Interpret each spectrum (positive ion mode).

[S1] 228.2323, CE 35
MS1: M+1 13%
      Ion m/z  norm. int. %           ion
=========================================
      228.233           100   precursor
       69.070            20       C5H9+
       83.086            16      C6H11+
       84.081            15     C5H10N+
       55.055            14       C4H7+
       70.065            14      C4H8N+
       95.086            14      C7H11+
       67.055            11       C5H7+
       57.070             9       C4H9+
       84.960             8
       67.048             8
       51.970             7
       56.922             7
       87.084             7
      184.974             7
Call: Ion C14H30NO+, likely [M+H]+ of C14H29NO; structure open. RT 701 s.

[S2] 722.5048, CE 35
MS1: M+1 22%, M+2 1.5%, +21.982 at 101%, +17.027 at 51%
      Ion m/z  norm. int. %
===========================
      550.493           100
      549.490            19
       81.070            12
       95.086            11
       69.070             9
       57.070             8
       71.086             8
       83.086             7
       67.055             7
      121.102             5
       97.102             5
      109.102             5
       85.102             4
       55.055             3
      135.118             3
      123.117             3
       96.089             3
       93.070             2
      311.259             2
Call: Ion formula C38H74O10P+; adduct and structure open. The selected precursor is its M+1 isotope peak. RT 712 s.

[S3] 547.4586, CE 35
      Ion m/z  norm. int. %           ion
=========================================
      530.434           100 C32H56N3O3+ (NH3 lost)
      292.203            21 C16H26N3O2+
       81.070            16       C6H9+
       69.070            15       C5H9+
       95.086            13      C7H11+
       67.055            11       C5H7+
       83.086            11      C6H11+
      121.102            10      C9H13+
       93.070             8       C7H9+
      135.117             7     C10H15+
      209.129             7 C11H17N2O2+
      237.222             6    C16H29O+
       55.055             6       C4H7+
       57.070             5       C4H9+
      109.102             5      C8H13+
       97.102             5      C7H13+
      107.086             5      C8H11+
       79.055             5       C6H7+
      512.423             4 C32H54N3O2+ (H2O + NH3 lost)
      218.129             4  C12H16N3O+
      123.117             3
      208.145             3
      111.117             3
      149.133             2
      157.084             2
      531.436             2
       71.086             2
      219.212             2
Call: Ion C32H59N4O3+, likely [M+NH4]+ of C32H55N3O3; structure open. The spectrum may be mixed. RT 703 s.
Possible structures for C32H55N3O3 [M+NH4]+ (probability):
CCCCCCCCCCCCCCCC(=O)Nc1cc(NC(=O)C(C)(C)C)cc(NC(=O)C(C)(C)C)c1 (in silico) 0.18
something else 0.82

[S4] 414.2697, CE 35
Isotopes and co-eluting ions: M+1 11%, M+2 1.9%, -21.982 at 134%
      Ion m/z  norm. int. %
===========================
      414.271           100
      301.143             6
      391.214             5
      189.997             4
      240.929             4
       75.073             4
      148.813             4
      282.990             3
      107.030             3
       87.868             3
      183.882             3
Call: Ion formula C24H38NaO4+; adduct and structure open. The selected precursor is its M+1 isotope peak. RT 708 s.

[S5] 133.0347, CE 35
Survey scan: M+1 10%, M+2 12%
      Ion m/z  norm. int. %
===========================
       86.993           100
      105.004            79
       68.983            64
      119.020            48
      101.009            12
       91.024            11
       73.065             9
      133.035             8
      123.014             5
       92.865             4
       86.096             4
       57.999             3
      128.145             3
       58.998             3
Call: Reads as magnesium adduct ion (MgC3H9O4+). RT 709 s.

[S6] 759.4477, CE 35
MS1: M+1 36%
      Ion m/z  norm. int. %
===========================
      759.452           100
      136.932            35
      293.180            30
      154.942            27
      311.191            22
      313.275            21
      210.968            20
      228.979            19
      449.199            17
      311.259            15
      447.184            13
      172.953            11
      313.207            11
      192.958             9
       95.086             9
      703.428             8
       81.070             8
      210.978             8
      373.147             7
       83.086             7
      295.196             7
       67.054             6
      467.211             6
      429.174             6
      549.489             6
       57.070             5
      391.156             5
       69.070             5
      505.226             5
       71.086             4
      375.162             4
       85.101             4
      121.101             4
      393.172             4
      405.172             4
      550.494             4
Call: By mass alone: 121.101 C9H13+, 95.086 C7H11+, 85.101 C6H13+, 83.086 C6H11+, 81.070 C6H9+, 71.086 C5H11+, 69.070 C5H9+, 67.054 C5H7+, 57.070 C4H9+. RT 705 s.

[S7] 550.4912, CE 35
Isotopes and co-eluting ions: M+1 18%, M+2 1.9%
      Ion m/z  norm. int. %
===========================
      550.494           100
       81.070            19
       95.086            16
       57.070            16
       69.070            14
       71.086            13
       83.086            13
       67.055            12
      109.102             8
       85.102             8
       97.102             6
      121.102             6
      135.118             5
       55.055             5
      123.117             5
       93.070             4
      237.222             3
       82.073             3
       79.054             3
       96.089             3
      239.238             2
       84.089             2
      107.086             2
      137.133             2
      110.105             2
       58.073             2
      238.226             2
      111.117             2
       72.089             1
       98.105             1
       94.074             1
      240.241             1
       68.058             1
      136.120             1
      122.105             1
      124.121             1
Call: Ion formula probably C35H65O4+. RT 702 s.

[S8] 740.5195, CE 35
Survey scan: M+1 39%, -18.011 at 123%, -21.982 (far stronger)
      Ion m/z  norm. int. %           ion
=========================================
      740.523           100   precursor
      164.009           100 C2H8NNaO4P+
      120.967            86
      551.498            67
      599.504            42 C37H68NaO4+
      577.521            37   C37H69O4+
      697.482            35 C37H71NaO8P+ (C2H5N lost)
      550.493            30
      549.490            29   C35H65O4+
       81.070            26       C6H9+
       95.086            25      C7H11+
       69.070            19       C5H9+
       67.055            17       C5H7+
       71.086            16      C5H11+
       57.070            15       C4H9+
      109.102            15      C8H13+
       83.086            15      C6H11+
      195.003            14  C3H9NaO6P+
       97.102            12      C7H13+
      121.101            10      C9H13+
       85.102            10      C6H13+
      123.118             8      C9H15+
      135.117             6     C10H15+
       55.054             6       C4H7+
       93.070             5       C7H9+
      311.260             5   C19H35O3+
      176.993             5  C3H7NaO5P+
      568.066             5
      476.170             4
      710.892             4
      691.928             4
      231.907             4
      335.272             4
      364.972             4
      313.274             4
      211.247             4
Call: Ion C39H76NNaO8P+, likely [M+Na]+ of C39H76NO8P; structure open. Likely class: Glycerophospholipids. RT 708 s.

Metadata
Sample origin: Vibrio cholerae
Acquired on: Thermo Fusion Orbitrap
Material: bacterial cells
Strain: N16961 background
Method: rp pos
This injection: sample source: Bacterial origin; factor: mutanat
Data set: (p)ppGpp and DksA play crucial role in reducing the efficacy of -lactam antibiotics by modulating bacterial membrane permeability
